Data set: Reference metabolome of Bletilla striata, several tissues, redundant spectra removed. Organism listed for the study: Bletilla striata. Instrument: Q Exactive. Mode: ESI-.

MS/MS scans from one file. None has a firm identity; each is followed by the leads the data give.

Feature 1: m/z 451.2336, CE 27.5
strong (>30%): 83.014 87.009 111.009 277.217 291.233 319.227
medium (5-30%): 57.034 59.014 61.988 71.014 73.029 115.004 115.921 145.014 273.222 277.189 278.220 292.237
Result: C24H35O8-; most likely C24H36O8 as [M-H]-. No structure assigned.
Structure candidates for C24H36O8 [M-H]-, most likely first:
  8% CCC=CCC=CCC=CCCCCCCCC(=O)OC(O)(CO)C1OC(=O)C(O)=C1O
  5% CCC=CCC=CCC=CCCCCCCCC(=O)OC1OC(C(=O)O)C(=O)C(O)C1O (in silico)
  3% CCCCCC=CCC=CCC=CCCCCC(=O)OC(=O)C(O)C1OC(=O)C(O)C1O (in silico)
  84% something else

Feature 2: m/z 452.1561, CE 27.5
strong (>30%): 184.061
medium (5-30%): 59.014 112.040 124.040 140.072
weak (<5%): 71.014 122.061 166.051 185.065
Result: Ion formula probably C21H26NO10-.

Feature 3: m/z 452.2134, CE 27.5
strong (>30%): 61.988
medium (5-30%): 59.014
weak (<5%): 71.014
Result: Ranked ion formulas (unconfirmed): C19H34NO11-, score 0.83. Fragments with one fitting formula: 59.014 C2H3O2-.

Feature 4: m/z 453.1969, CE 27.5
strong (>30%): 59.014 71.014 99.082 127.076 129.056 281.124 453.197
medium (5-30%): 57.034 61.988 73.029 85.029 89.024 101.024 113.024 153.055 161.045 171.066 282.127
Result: C19H33O12-; most likely C19H34O12 as [M-H]-. No structure assigned.

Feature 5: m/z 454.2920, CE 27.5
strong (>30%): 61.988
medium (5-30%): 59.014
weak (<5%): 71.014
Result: Ranked ion formulas (unconfirmed): C23H40N3O6-, score 0.83. Fragments with one fitting formula: 59.014 C2H3O2-.

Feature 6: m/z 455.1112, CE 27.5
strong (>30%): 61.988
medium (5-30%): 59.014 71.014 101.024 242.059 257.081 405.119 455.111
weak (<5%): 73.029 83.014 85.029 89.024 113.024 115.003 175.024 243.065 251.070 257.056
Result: Fragments with one fitting formula: 101.024 C4H5O3-, 71.014 C3H3O2-, 59.014 C2H3O2-.

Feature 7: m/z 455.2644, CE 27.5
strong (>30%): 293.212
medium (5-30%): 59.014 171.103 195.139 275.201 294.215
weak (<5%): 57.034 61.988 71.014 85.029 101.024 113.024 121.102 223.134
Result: C24H39O8-; most likely C24H40O8 as [M-H]-. No structure assigned.

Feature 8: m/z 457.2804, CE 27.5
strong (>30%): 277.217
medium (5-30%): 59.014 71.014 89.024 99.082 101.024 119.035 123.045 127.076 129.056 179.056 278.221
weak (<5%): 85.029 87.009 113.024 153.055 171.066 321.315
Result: Ion formula probably C24H41O8-.

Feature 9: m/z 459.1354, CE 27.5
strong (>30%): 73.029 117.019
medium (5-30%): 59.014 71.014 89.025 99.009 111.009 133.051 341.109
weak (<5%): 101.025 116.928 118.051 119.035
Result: Ion formula probably C16H27O15-.

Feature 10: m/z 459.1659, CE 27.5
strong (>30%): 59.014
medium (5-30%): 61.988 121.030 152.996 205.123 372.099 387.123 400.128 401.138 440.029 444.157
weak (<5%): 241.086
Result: Ion formula probably C24H27O9-.

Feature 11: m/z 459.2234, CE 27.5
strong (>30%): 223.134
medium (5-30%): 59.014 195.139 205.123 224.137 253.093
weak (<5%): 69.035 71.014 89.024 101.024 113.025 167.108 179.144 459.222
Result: C22H35O10-; most likely C22H36O10 as [M-H]-. No structure assigned.

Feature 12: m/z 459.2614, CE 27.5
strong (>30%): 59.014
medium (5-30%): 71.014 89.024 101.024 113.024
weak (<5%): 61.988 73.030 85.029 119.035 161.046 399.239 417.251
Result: C23H39O9-; most likely C23H40O9 as [M-H]-. No structure assigned.

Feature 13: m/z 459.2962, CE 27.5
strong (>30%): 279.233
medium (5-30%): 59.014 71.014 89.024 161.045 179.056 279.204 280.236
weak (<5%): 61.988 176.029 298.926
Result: C24H43O8-; most likely C24H44O8 as [M-H]-. No structure assigned. Class: Fatty Acyls.
Structure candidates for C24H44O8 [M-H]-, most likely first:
  43% CCCCCC=CCC=CCCCCCCCC(=O)OC(O)C(O)C(O)C(O)C(O)CO
  57% something else

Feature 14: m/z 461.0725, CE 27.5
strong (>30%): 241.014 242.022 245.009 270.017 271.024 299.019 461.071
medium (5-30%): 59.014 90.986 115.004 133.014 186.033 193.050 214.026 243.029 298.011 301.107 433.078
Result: Fragments with one fitting formula: 59.014 C2H3O2-.

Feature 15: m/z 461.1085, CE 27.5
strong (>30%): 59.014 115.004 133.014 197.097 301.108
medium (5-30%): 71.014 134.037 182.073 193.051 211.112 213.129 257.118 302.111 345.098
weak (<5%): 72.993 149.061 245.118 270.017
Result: Ranked ion formulas (unconfirmed): C16H22N4O10P-, score 0.08. Fragments with one fitting formula: 115.004 C4H3O4-, 71.014 C3H3O2-, 59.014 C2H3O2-.
